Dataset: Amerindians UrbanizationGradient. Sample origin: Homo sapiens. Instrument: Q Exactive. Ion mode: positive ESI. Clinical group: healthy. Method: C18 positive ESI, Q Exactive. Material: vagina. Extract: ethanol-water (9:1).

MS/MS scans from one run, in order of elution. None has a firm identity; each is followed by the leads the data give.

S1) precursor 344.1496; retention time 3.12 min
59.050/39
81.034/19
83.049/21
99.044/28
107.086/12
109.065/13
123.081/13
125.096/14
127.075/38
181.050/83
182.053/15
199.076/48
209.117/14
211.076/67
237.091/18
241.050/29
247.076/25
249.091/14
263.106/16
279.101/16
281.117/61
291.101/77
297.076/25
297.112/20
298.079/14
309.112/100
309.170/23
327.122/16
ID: Best ion formula, uncertain: C19H22NO5+.
Peak formulas, by exact mass: 59.050 C3H7O+ | 81.034 C5H5O+ | 83.049 C5H7O+ | 99.044 C5H7O2+ | 107.086 C8H11+ | 109.065 C7H9O+ | 125.096 C8H13O+ | 127.075 C7H11O2+ | 181.050 C9H9O4+ | 199.076 C13H11O2+ | 209.117 C12H17O3+ | 211.076 C14H11O2+ | 237.091 C16H13O2+ | 241.050 C14H9O4+ | 247.076 C17H11O2+ | 249.091 C17H13O2+ | 263.106 C18H15O2+ | 279.101 C18H15O3+ | 281.117 C18H17O3+ | 291.101 C19H15O3+ | 297.112 C18H17O4+ | 309.112 C19H17O4+ | 327.122 C19H19O5+

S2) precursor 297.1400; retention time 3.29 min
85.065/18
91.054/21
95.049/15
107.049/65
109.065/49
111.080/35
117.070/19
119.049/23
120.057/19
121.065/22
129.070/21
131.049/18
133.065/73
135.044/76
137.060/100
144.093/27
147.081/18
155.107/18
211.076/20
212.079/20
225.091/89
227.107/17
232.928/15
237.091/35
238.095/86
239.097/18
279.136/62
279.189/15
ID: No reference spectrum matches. Formula: undetermined. Fragments with one fitting formula: 129.070 C10H9+, 117.070 C9H9+, 91.054 C7H7+, 85.065 C5H9O+.

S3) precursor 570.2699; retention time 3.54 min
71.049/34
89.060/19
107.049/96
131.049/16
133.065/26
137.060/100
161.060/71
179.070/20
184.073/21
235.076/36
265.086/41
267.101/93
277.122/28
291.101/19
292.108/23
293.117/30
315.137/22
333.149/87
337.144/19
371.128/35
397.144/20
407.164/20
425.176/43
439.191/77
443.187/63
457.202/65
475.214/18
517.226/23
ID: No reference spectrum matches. Formula candidates: C31H40NO9+ (score 0.54, explains 92%). Assuming C31H40NO9+: fragments: 475.214 C29H31O6+, 457.202 C29H29O5+, 443.187 C28H27O5+, 439.191 C29H27O4+, 425.176 C28H25O4+, 407.164 C28H23O3+, 337.144 C21H21O4+, 333.149 C22H21O3+, 315.137 C22H19O2+, 293.117 C19H17O3+, 291.101 C19H15O3+, 277.122 C19H17O2+, 267.101 C17H15O3+, 265.086 C17H13O3+, 235.076 C16H11O2+, 179.070 C10H11O3+, 161.060 C10H9O2+, 137.060 C8H9O2+, 133.065 C9H9O+, 131.049 C9H7O+, 107.049 C7H7O+, 71.049 C4H7O+.

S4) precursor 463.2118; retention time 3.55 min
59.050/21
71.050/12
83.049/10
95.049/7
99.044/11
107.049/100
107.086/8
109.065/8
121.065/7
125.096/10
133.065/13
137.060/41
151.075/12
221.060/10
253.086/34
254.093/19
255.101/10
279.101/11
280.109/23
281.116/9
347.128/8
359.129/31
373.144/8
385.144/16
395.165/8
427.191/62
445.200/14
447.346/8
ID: Best ion formula, uncertain: C28H31O6+.
Peak formulas, by exact mass: 59.050 C3H7O+ | 71.050 C4H7O+ | 83.049 C5H7O+ | 95.049 C6H7O+ | 99.044 C5H7O2+ | 107.049 C7H7O+ | 107.086 C8H11+ | 109.065 C7H9O+ | 121.065 C8H9O+ | 125.096 C8H13O+ | 133.065 C9H9O+ | 137.060 C8H9O2+ | 151.075 C9H11O2+ | 221.060 C15H9O2+ | 253.086 C16H13O3+ | 254.093 C16H14O3+• | 255.101 C16H15O3+ | 279.101 C18H15O3+ | 280.109 C18H16O3+• | 347.128 C22H19O4+ | 359.129 C23H19O4+ | 373.144 C24H21O4+ | 385.144 C25H21O4+ | 395.165 C27H23O3+ | 427.191 C28H27O4+ | 445.200 C28H29O5+

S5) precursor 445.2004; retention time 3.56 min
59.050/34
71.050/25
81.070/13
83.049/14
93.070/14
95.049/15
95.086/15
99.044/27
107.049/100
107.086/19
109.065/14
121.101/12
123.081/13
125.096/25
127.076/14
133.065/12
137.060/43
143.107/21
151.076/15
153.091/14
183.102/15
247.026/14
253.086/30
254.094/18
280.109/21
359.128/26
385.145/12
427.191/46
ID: Best ion formula, uncertain: C28H29O5+. This ion alone may not settle the call.
Peak formulas, by exact mass: 59.050 C3H7O+ | 71.050 C4H7O+ | 81.070 C6H9+ | 83.049 C5H7O+ | 93.070 C7H9+ | 95.049 C6H7O+ | 95.086 C7H11+ | 99.044 C5H7O2+ | 107.049 C7H7O+ | 107.086 C8H11+ | 109.065 C7H9O+ | 121.101 C9H13+ | 125.096 C8H13O+ | 127.076 C7H11O2+ | 133.065 C9H9O+ | 137.060 C8H9O2+ | 143.107 C8H15O2+ | 151.076 C9H11O2+ | 153.091 C9H13O2+ | 183.102 C10H15O3+ | 253.086 C16H13O3+ | 254.094 C16H14O3+• | 280.109 C18H16O3+• | 359.128 C23H19O4+ | 385.145 C25H21O4+ | 427.191 C28H27O4+

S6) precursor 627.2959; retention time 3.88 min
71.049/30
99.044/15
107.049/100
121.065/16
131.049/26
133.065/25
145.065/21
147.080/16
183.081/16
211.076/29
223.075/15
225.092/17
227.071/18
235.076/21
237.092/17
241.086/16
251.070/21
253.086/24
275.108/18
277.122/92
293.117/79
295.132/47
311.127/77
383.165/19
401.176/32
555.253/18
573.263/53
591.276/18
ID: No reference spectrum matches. Formula candidates: C38H43O8+ (score 0.37, explains 100%). Precursor loses 2 H2O to 591.276, 3 H2O to 573.263. Fragments with one fitting formula: 71.049 C4H7O+.

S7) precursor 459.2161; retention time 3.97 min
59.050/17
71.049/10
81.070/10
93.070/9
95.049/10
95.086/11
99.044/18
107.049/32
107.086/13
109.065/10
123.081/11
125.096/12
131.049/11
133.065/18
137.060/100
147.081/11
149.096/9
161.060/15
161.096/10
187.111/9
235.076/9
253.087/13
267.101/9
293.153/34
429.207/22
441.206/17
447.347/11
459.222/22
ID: Best ion formula, uncertain: C29H31O5+.
Peak formulas, by exact mass: 59.050 C3H7O+ | 71.049 C4H7O+ | 81.070 C6H9+ | 93.070 C7H9+ | 95.049 C6H7O+ | 95.086 C7H11+ | 99.044 C5H7O2+ | 107.049 C7H7O+ | 107.086 C8H11+ | 109.065 C7H9O+ | 125.096 C8H13O+ | 131.049 C9H7O+ | 133.065 C9H9O+ | 137.060 C8H9O2+ | 147.081 C10H11O+ | 149.096 C10H13O+ | 161.060 C10H9O2+ | 161.096 C11H13O+ | 187.111 C13H15O+ | 235.076 C16H11O2+ | 253.087 C16H13O3+ | 267.101 C17H15O3+ | 293.153 C20H21O2+ | 429.207 C28H29O4+ | 441.206 C29H29O4+ | 459.222 C29H31O5+ (precursor)

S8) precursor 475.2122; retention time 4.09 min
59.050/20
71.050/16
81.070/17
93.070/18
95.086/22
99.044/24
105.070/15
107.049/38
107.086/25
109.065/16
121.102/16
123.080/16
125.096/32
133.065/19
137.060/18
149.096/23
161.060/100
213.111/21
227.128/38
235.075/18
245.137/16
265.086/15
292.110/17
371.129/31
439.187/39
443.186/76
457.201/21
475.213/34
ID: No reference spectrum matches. Formula: undetermined. Precursor loses H2O to 457.201, CH4O to 443.186. Fragments with one fitting formula: 121.102 C9H13+, 107.086 C8H11+, 105.070 C8H9+, 95.086 C7H11+, 93.070 C7H9+, 81.070 C6H9+, 71.050 C4H7O+, 59.050 C3H7O+.
